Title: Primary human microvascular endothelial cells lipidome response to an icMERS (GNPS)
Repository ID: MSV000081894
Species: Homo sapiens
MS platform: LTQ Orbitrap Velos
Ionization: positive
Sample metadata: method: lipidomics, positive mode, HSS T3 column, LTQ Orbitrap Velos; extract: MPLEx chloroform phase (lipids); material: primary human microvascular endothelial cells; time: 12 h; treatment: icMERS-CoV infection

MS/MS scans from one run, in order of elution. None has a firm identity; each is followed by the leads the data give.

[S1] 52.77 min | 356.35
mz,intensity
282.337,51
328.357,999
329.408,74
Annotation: Unknown.

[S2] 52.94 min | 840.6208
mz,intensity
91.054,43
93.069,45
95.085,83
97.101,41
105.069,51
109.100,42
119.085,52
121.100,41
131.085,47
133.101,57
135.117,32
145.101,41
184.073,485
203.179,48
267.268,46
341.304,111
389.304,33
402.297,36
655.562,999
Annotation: Small ions: 133.101 C10H13+, 119.085 C9H11+, 105.069 C8H9+, 95.085 C7H11+.

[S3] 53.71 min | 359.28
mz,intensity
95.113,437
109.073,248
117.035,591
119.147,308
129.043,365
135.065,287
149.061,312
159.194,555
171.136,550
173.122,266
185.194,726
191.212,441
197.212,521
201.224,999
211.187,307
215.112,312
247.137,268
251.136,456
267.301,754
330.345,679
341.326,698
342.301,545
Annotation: No annotation.

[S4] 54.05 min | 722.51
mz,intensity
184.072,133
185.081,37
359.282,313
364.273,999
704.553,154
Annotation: Not annotated.

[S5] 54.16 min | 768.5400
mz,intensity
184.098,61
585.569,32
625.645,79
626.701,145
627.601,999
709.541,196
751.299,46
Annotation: Best ion formula, uncertain: C43H77NO8P+. The selected precursor is its M+2 isotope peak.

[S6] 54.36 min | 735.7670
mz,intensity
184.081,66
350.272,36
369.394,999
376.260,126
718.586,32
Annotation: Unassigned.

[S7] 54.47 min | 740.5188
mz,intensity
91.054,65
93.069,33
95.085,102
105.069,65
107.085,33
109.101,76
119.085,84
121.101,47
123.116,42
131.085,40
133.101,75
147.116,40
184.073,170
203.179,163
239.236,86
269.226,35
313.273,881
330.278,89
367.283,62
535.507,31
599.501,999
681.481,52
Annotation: Small ions: 133.101 C10H13+, 119.085 C9H11+, 109.101 C8H13+, 95.085 C7H11+, 91.054 C7H7+.

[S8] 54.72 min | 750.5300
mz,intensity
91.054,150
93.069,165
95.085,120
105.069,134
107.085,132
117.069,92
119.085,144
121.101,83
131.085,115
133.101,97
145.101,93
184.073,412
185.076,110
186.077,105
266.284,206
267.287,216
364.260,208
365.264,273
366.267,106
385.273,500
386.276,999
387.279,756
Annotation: Small ions: 119.085 C9H11+, 107.085 C8H11+, 105.069 C8H9+, 93.069 C7H9+, 91.054 C7H7+.

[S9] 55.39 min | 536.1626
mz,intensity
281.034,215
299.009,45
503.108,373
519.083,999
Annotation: Likely siloxane background ion. This scan alone may not settle the call.

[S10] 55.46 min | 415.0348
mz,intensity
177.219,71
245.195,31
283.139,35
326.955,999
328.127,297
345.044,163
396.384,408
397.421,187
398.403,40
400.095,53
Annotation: Likely inorganic or metal-containing ion. This scan alone may not settle the call.

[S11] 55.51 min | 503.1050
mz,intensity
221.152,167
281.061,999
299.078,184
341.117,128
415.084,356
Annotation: Likely siloxane background ion. This scan alone may not settle the call.

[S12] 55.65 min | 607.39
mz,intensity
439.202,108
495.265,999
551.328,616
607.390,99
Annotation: No confident match or formula.

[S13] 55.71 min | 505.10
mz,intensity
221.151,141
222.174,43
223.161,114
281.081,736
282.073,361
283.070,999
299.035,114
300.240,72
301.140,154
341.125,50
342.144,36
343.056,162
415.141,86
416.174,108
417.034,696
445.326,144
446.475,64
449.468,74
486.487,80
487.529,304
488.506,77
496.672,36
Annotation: Likely siloxane background ion. This scan alone may not settle the call.

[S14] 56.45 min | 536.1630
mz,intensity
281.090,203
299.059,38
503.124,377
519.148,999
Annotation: Likely siloxane background ion. This scan alone may not settle the call.

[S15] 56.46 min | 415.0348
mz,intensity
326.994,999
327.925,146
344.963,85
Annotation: Likely inorganic or metal-containing ion. This scan alone may not settle the call.

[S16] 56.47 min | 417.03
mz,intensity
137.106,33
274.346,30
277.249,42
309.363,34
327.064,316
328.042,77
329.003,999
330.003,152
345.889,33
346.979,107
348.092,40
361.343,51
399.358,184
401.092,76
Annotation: Likely inorganic or metal-containing ion. This scan alone may not settle the call.

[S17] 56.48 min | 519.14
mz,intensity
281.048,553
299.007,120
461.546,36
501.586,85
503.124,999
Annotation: Likely siloxane background ion. This scan alone may not settle the call.

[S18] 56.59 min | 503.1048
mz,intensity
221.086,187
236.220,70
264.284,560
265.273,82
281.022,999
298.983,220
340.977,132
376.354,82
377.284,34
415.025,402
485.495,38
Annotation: Likely siloxane background ion. This scan alone may not settle the call.

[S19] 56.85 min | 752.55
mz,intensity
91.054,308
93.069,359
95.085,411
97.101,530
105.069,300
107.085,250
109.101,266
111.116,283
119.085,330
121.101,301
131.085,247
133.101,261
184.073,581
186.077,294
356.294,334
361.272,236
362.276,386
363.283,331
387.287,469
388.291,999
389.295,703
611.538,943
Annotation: Small ions: 119.085 C9H11+, 97.101 C7H13+, 95.085 C7H11+, 93.069 C7H9+, 91.054 C7H7+.

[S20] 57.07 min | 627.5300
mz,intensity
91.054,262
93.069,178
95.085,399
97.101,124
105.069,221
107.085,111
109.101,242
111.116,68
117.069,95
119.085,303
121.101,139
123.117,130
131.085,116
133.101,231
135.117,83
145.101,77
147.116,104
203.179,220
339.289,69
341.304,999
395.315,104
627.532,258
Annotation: Small ions: 133.101 C10H13+, 119.085 C9H11+, 109.101 C8H13+, 95.085 C7H11+, 91.054 C7H7+.

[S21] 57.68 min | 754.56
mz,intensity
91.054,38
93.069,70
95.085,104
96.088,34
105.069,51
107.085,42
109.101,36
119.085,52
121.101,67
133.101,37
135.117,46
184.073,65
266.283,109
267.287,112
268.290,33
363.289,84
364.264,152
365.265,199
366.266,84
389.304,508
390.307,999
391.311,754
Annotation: Small ions: 121.101 C9H13+, 119.085 C9H11+, 105.069 C8H9+, 95.085 C7H11+, 93.069 C7H9+.

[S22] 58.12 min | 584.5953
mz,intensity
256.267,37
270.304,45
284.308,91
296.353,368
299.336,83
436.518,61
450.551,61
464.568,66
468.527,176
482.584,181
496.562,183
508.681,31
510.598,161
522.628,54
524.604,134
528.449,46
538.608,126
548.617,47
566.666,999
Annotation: Likely inorganic or metal-containing ion.
